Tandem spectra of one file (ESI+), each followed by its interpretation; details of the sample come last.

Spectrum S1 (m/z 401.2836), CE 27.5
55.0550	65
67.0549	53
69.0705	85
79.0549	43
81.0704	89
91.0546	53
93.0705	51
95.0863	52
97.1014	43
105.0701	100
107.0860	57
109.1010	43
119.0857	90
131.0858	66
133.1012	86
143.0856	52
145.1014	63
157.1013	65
Small ions: 157.1013 C12H13+, 145.1014 C11H13+, 143.0856 C11H11+, 133.1012 C10H13+, 131.0858 C10H11+, 119.0857 C9H11+, 109.1010 C8H13+, 107.0860 C8H11+, 105.0701 C8H9+, 97.1014 C7H13+, 95.0863 C7H11+, 93.0705 C7H9+, 91.0546 C7H7+, 81.0704 C6H9+, 79.0549 C6H7+, 69.0705 C5H9+, 67.0549 C5H7+. Often a marker: 91.0546 (benzyl or tropylium); isomers are possible. No formula scored well. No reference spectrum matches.

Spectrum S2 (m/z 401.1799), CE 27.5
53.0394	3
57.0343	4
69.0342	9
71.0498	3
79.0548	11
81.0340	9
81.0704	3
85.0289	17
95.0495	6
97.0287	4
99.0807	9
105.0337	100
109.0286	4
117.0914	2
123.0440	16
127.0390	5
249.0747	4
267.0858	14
Ion formula probably C19H29O9+. Confidence 0.59.
Peaks: 69.0342 = C4H5O+; 79.0548 = C6H7+; 81.0340 = C5H5O+; 85.0289 = C4H5O2+; 95.0495 = C6H7O+; 97.0287 = C5H5O2+; 99.0807 = C6H11O+; 105.0337 = C7H5O+; 109.0286 = C6H5O2+; 123.0440 = C7H7O2+; 127.0390 = C6H7O3+; 267.0858 = C13H15O6+

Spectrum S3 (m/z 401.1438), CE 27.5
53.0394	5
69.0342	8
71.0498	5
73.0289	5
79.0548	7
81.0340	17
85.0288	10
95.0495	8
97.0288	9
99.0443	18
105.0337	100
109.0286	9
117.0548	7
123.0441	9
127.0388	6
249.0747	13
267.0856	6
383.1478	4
C18H25O10+; most likely C18H24O10 as [M+H]+. No structure assigned. Confidence 0.88.
Peaks: 53.0394 = C4H5+; 69.0342 = C4H5O+; 71.0498 = C4H7O+; 73.0289 = C3H5O2+; 79.0548 = C6H7+; 81.0340 = C5H5O+; 85.0288 = C4H5O2+; 95.0495 = C6H7O+; 97.0288 = C5H5O2+; 99.0443 = C5H7O2+; 105.0337 = C7H5O+; 109.0286 = C6H5O2+; 117.0548 = C5H9O3+; 123.0441 = C7H7O2+; 127.0388 = C6H7O3+

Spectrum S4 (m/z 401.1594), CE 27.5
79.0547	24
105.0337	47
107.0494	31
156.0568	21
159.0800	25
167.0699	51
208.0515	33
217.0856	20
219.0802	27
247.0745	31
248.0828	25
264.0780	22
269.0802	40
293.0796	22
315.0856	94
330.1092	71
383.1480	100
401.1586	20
Ion formula C22H25O7+; adduct and structure open. Confidence 1.00.
Chance of each structure: syringaresinol, COc1cc(C2OCC3C(c4cc(OC)c(O)c(OC)c4)OCC23)cc(OC)c1O as [M+H-H2O]+ 0.30; COc1cc(-c2oc(-c3cc(OC)c(O)c(OC)c3)c(C)c2C)cc(OC)c1O as [M+H]+ 0.08; something else 0.62
Peaks: 79.0547 = C6H7+; 105.0337 = C7H5O+; 107.0494 = C7H7O+; 156.0568 = C11H8O+•; 159.0800 = C11H11O+; 167.0699 = C9H11O3+; 208.0515 = C14H8O2+•; 217.0856 = C13H13O3+; 219.0802 = C16H11O+; 248.0828 = C17H12O2+•; 264.0780 = C17H12O3+•; 269.0802 = C16H13O4+; 315.0856 = C17H15O6+ loss of C5H10O; 330.1092 = C18H18O6+•; 383.1480 = C22H23O6+ loss of H2O; 401.1586 = C22H25O7+ (precursor)

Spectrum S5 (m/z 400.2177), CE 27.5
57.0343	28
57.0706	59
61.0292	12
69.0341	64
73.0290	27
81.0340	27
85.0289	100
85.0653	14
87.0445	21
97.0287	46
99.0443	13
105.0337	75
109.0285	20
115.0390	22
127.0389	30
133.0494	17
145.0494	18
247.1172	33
Ion formula probably C16H34NO10+. This spectrum alone may not be enough to confirm it. Confidence 0.57.
Peaks: 57.0343 = C3H5O+; 57.0706 = C4H9+; 61.0292 = C2H5O2+; 69.0341 = C4H5O+; 73.0290 = C3H5O2+; 81.0340 = C5H5O+; 85.0289 = C4H5O2+; 85.0653 = C5H9O+; 87.0445 = C4H7O2+; 97.0287 = C5H5O2+; 99.0443 = C5H7O2+; 105.0337 = C7H5O+; 109.0285 = C6H5O2+; 115.0390 = C5H7O3+; 127.0389 = C6H7O3+; 133.0494 = C5H9O4+; 145.0494 = C6H9O4+

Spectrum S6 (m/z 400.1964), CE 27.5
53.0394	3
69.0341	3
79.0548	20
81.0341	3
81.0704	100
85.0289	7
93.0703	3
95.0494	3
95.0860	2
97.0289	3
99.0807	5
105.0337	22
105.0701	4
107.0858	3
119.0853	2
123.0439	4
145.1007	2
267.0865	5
Ion formula probably C19H30NO8+. Confidence 0.62.
Peaks: 79.0548 = C6H7+; 81.0704 = C6H9+; 85.0289 = C4H5O2+; 99.0807 = C6H11O+; 105.0337 = C7H5O+; 267.0865 = C13H15O6+

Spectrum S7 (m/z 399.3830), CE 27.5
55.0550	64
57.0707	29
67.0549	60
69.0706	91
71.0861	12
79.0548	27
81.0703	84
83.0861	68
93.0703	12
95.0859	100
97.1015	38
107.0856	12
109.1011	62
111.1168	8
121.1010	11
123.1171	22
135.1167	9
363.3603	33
C25H51O3+; most likely C25H50O3 as [M+H]+. No structure assigned. Confidence 0.85.
Peaks: 55.0550 = C4H7+; 57.0707 = C4H9+; 67.0549 = C5H7+; 69.0706 = C5H9+; 71.0861 = C5H11+; 79.0548 = C6H7+; 81.0703 = C6H9+; 83.0861 = C6H11+; 93.0703 = C7H9+; 95.0859 = C7H11+; 97.1015 = C7H13+; 107.0856 = C8H11+; 109.1011 = C8H13+; 111.1168 = C8H15+; 121.1010 = C9H13+; 123.1171 = C9H15+; 135.1167 = C10H15+

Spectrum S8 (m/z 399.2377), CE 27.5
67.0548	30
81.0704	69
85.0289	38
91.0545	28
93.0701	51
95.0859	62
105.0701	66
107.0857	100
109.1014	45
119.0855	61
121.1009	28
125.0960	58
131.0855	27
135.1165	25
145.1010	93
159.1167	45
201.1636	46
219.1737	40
C21H35O7+; most likely C21H34O7 as [M+H]+. No structure assigned. Confidence 0.74.
Peaks: 67.0548 = C5H7+; 81.0704 = C6H9+; 85.0289 = C4H5O2+; 91.0545 = C7H7+; 93.0701 = C7H9+; 95.0859 = C7H11+; 105.0701 = C8H9+; 107.0857 = C8H11+; 109.1014 = C8H13+; 119.0855 = C9H11+; 121.1009 = C9H13+; 125.0960 = C8H13O+; 131.0855 = C10H11+; 135.1165 = C10H15+; 145.1010 = C11H13+; 159.1167 = C12H15+; 201.1636 = C15H21+; 219.1737 = C15H23O+

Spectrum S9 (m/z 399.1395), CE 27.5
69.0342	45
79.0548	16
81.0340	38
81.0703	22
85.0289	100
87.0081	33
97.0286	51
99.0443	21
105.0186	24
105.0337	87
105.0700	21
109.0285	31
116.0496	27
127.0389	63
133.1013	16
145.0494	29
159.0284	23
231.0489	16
[M+NH4]+ of C17H19NO9; a weak lead is N#CC(OC1OC(COC(=O)CC(=O)O)C(O)C(O)C1O)c1ccccc1 or something close to it. Confidence 0.66.
Chance of each structure for C17H19NO9 [M+NH4]+: N#CC(OC1OC(COC(=O)CC(=O)O)C(O)C(O)C1O)c1ccccc1 0.66; something else 0.34
Peaks: 69.0342 = C4H5O+; 79.0548 = C6H7+; 81.0340 = C5H5O+; 81.0703 = C6H9+; 85.0289 = C4H5O2+; 87.0081 = C3H3O3+; 97.0286 = C5H5O2+; 99.0443 = C5H7O2+; 105.0186 = C3H5O4+; 105.0337 = C7H5O+; 105.0700 = C8H9+; 109.0285 = C6H5O2+; 116.0496 = C8H6N+; 127.0389 = C6H7O3+; 133.1013 = C10H13+; 145.0494 = C6H9O4+; 159.0284 = C6H7O5+

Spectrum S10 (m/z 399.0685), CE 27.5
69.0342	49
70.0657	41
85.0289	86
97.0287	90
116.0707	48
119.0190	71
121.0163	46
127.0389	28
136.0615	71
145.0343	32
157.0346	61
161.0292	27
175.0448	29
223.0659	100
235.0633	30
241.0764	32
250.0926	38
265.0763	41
Small ions: 127.0389 C6H7O3+, 116.0707 C5H10NO2+, 97.0287 C5H5O2+, 85.0289 C4H5O2+, 70.0657 C4H8N+, 69.0342 C4H5O+. Often a marker: 70.0657 (proline immonium); isomers are possible. No formula scored well. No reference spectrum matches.

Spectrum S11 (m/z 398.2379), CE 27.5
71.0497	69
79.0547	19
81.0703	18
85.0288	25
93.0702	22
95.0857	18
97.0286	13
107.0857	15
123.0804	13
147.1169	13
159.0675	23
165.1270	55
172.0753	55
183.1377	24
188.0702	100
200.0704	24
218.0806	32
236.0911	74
Ion formula probably C17H36NO9+. This spectrum alone may not be enough to confirm it. Confidence 0.61.
Peaks: 71.0497 = C4H7O+; 79.0547 = C6H7+; 81.0703 = C6H9+; 85.0288 = C4H5O2+; 93.0702 = C7H9+; 95.0857 = C7H11+; 97.0286 = C5H5O2+; 107.0857 = C8H11+; 123.0804 = C8H11O+; 147.1169 = C11H15+; 159.0675 = C10H9NO+•; 165.1270 = C11H17O+; 172.0753 = C11H10NO+; 183.1377 = C11H19O2+; 188.0702 = C11H10NO2+; 200.0704 = C12H10NO2+; 218.0806 = C12H12NO3+

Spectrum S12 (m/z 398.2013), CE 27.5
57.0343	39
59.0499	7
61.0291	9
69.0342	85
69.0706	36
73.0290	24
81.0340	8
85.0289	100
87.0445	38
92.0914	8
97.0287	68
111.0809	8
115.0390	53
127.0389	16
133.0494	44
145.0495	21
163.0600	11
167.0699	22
[M+NH4]+ of C16H28O10; a weak lead is 3-Methyl-3-butenyl apiosyl-(1->6)-glucoside, C=C(C)CCOC1OC(COC2OCC(O)(CO)C2O)C(O)C(O)C1O or something close to it. Confidence 0.50.
Chance of each structure for C16H28O10 [M+NH4]+: 3-Methyl-3-butenyl apiosyl-(1->6)-glucoside, C=C(C)CCOC1OC(COC2OCC(O)(CO)C2O)C(O)C(O)C1O 0.10; something else 0.90
Peaks: 57.0343 = C3H5O+; 59.0499 = C3H7O+; 61.0291 = C2H5O2+; 69.0342 = C4H5O+; 69.0706 = C5H9+; 73.0290 = C3H5O2+; 81.0340 = C5H5O+; 85.0289 = C4H5O2+; 87.0445 = C4H7O2+; 97.0287 = C5H5O2+; 111.0809 = C7H11O+; 115.0390 = C5H7O3+; 127.0389 = C6H7O3+; 133.0494 = C5H9O4+; 145.0495 = C6H9O4+; 163.0600 = C6H11O5+; 167.0699 = C9H11O3+

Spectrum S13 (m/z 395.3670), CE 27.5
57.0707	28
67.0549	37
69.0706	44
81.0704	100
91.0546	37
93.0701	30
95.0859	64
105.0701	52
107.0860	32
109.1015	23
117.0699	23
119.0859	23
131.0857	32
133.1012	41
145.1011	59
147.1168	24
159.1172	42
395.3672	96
C29H47+; most likely C29H50O2 as [M+H-2H2O]+. No structure assigned. Class: Steroids and steroid derivatives. Confidence 0.85.
Peaks: 57.0707 = C4H9+; 67.0549 = C5H7+; 69.0706 = C5H9+; 81.0704 = C6H9+; 91.0546 = C7H7+; 93.0701 = C7H9+; 95.0859 = C7H11+; 105.0701 = C8H9+; 107.0860 = C8H11+; 109.1015 = C8H13+; 117.0699 = C9H9+; 119.0859 = C9H11+; 131.0857 = C10H11+; 133.1012 = C10H13+; 145.1011 = C11H13+; 147.1168 = C11H15+; 159.1172 = C12H15+; 395.3672 = C29H47+ (precursor)

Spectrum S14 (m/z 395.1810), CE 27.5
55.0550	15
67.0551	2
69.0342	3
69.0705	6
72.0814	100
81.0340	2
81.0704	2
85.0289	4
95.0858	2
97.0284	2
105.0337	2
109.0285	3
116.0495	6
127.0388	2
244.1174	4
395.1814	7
Small ions: 116.0495 C8H6N+, 72.0814 C4H10N+, 69.0705 C5H9+. Candidate ion formulas, none certain: C19H27N2O7+ (81% of fragment height). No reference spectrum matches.

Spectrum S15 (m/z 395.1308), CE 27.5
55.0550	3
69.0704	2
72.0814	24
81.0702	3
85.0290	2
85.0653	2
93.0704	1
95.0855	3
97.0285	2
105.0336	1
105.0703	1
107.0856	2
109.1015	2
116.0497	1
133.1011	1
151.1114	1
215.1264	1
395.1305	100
Small ions: 109.1015 C8H13+, 107.0856 C8H11+, 97.0285 C5H5O2+, 95.0855 C7H11+, 85.0653 C5H9O+, 85.0290 C4H5O2+, 81.0702 C6H9+, 72.0814 C4H10N+, 69.0704 C5H9+. No formula scored well. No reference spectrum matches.

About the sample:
Study organism: Prunus persica
Instrument: Q Exactive
Study: Reference metabolome of Prunus persica, several tissues, redundant spectra removed
